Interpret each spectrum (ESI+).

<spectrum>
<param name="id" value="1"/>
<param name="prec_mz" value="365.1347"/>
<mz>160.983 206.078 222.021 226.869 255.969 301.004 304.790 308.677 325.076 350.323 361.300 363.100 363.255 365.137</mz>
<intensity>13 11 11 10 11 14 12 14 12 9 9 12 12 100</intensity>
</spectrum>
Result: Tentative composition C20H22NaO5+. Another ion of the same compound would help confirm this. Eluted at 58 s.

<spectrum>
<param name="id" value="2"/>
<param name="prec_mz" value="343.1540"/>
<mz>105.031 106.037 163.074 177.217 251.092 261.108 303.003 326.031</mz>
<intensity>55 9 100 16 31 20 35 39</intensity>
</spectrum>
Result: [M+H]+ of C20H22O5; best candidate, uncertain: Di(propylene glycol) dibenzoate, CC(COCC(C)OC(=O)c1ccccc1)OC(=O)c1ccccc1. Some main peaks are unassigned, so the spectrum may be mixed. Eluted at 92 s.

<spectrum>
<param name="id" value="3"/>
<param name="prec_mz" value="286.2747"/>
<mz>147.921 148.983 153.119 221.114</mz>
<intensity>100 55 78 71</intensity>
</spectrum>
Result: Tentative composition C17H36NO2+. Some main peaks are unassigned, so the spectrum may be mixed. Eluted at 126 s.

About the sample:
Organism or sample type: Homo sapiens
Mass spectrometer: maXis
Preparation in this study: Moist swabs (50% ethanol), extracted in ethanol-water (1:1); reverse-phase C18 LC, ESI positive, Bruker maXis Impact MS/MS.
Study design: Skin swabs from many body sites of two healthy volunteers were analysed by LC-MS/MS to map the molecular composition of the skin surface in 3D. Beauty products used by the subjects and blanks are also included.
Material: skin swab
Extract: ethanol-water (1:1)
Method: electrospray ionization (positive), C18 reverse phase, maXis Impact
Clinical group: healthy
Project: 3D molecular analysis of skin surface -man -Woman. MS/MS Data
